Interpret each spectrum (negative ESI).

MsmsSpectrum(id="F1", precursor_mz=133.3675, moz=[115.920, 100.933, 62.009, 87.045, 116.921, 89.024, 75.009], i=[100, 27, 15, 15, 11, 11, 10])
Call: Unassigned. Elutes at 795 s. Energy setting: 35.

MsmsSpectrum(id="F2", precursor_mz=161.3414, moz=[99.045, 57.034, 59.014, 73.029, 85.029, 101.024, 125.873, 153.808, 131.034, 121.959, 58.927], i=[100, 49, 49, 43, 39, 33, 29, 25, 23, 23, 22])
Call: No confident match or formula. Elutes at 805 s. Energy setting: 35.

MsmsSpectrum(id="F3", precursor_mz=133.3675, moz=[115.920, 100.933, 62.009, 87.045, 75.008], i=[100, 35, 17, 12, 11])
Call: No confident match or formula. Elutes at 808 s. Energy setting: 35.

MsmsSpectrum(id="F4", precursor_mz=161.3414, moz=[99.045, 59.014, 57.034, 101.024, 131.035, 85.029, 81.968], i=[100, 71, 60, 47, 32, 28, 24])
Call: No annotation. Elutes at 793 s. Energy setting: 35.

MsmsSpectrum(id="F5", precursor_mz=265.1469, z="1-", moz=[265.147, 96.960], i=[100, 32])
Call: Ion C12H25O4S-, likely [M-H]- of C12H26O4S; structure open. Likely class: Organic sulfuric acids and derivatives. Estimated probability 0.86. Elutes at 799 s. Energy setting: 35.
Peak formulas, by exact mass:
96.960: HO4S- loss of C12H24
265.147: C12H25O4S- precursor
Ranked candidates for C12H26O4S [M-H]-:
0.30 Dodecyl sulfate, CCCCCCCCCCCCOS(=O)(=O)O
0.04 dodecan-5-yl hydrogen sulfate, CCCCCCCC(CCCC)OS(=O)(=O)O
0.03 2-butyloctyl hydrogen sulfate, CCCCCCC(CCCC)COS(=O)(=O)O
0.63 not listed

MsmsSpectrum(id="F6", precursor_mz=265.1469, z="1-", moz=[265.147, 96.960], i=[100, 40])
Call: Ion C12H25O4S-, likely [M-H]- of C12H26O4S; structure open. Likely class: Organic sulfuric acids and derivatives. Estimated probability 0.86. Elutes at 794 s. Energy setting: 35.
Peak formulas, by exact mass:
96.960: HO4S- loss of C12H24
265.147: C12H25O4S- precursor
Ranked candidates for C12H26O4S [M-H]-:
0.30 Dodecyl sulfate, CCCCCCCCCCCCOS(=O)(=O)O
0.04 dodecan-5-yl hydrogen sulfate, CCCCCCCC(CCCC)OS(=O)(=O)O
0.03 2-butyloctyl hydrogen sulfate, CCCCCCC(CCCC)COS(=O)(=O)O
0.63 not listed

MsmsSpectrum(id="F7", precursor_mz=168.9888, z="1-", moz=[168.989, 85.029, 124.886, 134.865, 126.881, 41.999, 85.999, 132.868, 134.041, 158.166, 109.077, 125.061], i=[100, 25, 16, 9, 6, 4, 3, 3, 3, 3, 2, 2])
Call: Reads as inorganic or metal-containing ion. This scan alone may not settle the call. Estimated probability 0.78. Elutes at 798 s. Energy setting: 35.

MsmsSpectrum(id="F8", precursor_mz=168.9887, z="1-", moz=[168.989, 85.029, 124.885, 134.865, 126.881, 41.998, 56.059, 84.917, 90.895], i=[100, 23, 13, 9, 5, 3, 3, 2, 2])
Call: Reads as inorganic or metal-containing ion. This scan alone may not settle the call. Estimated probability 0.78. Elutes at 800 s. Energy setting: 35.

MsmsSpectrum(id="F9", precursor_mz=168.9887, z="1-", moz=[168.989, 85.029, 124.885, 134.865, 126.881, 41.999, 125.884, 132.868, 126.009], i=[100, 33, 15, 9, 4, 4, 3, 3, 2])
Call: Reads as inorganic or metal-containing ion. This scan alone may not settle the call. Estimated probability 0.78. Elutes at 807 s. Energy setting: 35.

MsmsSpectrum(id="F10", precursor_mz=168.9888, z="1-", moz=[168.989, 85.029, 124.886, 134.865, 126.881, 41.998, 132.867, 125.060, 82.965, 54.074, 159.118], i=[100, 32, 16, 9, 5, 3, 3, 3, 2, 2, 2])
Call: Reads as inorganic or metal-containing ion. This scan alone may not settle the call. Estimated probability 0.78. Elutes at 798 s. Energy setting: 35.

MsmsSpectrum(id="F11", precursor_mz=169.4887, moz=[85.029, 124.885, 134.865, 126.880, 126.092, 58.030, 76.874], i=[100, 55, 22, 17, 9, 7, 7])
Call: Unknown. Elutes at 797 s. Energy setting: 35.

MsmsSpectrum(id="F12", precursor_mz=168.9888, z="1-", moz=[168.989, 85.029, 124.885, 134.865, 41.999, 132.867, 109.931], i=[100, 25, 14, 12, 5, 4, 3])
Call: Reads as inorganic or metal-containing ion. This scan alone may not settle the call. Estimated probability 0.78. Elutes at 801 s. Energy setting: 35.

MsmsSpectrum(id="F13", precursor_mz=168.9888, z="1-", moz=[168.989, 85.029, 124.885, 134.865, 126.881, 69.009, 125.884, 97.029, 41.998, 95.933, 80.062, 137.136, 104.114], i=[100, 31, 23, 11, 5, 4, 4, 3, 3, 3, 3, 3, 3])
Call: Reads as inorganic or metal-containing ion. This scan alone may not settle the call. Estimated probability 0.78. Elutes at 804 s. Energy setting: 35.

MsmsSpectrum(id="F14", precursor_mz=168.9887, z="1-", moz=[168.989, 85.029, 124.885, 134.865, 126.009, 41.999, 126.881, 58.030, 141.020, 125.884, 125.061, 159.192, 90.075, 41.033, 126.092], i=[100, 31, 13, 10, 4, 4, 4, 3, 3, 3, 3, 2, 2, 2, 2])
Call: Reads as inorganic or metal-containing ion. This scan alone may not settle the call. Estimated probability 0.78. Elutes at 808 s. Energy setting: 35.

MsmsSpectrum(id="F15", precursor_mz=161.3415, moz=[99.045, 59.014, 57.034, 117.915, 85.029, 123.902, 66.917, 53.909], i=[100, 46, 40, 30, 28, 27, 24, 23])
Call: No confident match or formula. Elutes at 803 s. Energy setting: 35.

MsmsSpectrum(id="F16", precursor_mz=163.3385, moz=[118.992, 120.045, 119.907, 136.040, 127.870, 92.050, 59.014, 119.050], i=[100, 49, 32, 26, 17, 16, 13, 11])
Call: Unassigned. Elutes at 810 s. Energy setting: 35.

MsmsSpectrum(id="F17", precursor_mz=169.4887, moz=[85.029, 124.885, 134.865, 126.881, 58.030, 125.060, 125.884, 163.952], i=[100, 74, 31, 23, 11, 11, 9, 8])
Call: Unknown. Elutes at 799 s. Energy setting: 35.

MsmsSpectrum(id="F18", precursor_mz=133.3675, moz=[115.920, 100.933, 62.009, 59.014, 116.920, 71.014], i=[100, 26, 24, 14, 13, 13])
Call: Unknown. Elutes at 800 s. Energy setting: 35.

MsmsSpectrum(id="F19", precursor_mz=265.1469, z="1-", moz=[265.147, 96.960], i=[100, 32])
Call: Ion C12H25O4S-, likely [M-H]- of C12H26O4S; structure open. Likely class: Organic sulfuric acids and derivatives. Estimated probability 0.85. Elutes at 800 s. Energy setting: 35.
Peak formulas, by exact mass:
96.960: HO4S- loss of C12H24
265.147: C12H25O4S- precursor
Ranked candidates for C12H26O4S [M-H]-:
0.30 Dodecyl sulfate, CCCCCCCCCCCCOS(=O)(=O)O
0.04 dodecan-5-yl hydrogen sulfate, CCCCCCCC(CCCC)OS(=O)(=O)O
0.03 2-butyloctyl hydrogen sulfate, CCCCCCC(CCCC)COS(=O)(=O)O
0.63 not listed

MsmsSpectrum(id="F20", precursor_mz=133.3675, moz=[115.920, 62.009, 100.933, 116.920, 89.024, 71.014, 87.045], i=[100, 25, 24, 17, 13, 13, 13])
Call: Not annotated. Elutes at 798 s. Energy setting: 35.

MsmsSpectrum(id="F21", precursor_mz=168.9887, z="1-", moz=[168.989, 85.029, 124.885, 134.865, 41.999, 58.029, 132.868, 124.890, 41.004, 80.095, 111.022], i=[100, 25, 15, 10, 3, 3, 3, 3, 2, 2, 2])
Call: Reads as inorganic or metal-containing ion. This scan alone may not settle the call. Estimated probability 0.78. Elutes at 805 s. Energy setting: 35.

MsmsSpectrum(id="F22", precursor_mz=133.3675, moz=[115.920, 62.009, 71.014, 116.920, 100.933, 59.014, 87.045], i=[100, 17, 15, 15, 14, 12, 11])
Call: Unassigned. Elutes at 805 s. Energy setting: 35.

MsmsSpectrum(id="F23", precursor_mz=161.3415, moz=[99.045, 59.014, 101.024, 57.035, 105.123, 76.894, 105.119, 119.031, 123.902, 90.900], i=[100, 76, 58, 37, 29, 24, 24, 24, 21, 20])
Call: Not annotated. Elutes at 799 s. Energy setting: 35.

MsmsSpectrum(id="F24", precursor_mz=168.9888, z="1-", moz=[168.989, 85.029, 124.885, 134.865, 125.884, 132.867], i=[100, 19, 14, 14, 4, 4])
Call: Reads as inorganic or metal-containing ion. Estimated probability 0.80. Elutes at 802 s. Energy setting: 35.

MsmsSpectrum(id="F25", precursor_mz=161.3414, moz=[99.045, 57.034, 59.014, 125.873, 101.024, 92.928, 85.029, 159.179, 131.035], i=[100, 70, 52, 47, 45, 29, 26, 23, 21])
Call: No annotation. Elutes at 808 s. Energy setting: 35.

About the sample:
MS platform: Thermo Orbitrap Exploris 480
Run type: pooled QC
Run details: sample source: Solvent Mixture; material: Urine; chromatography: Reversed phase; ACQUITY UPLC HSS C18 (100 x 2.1mm,1.8um)
Study: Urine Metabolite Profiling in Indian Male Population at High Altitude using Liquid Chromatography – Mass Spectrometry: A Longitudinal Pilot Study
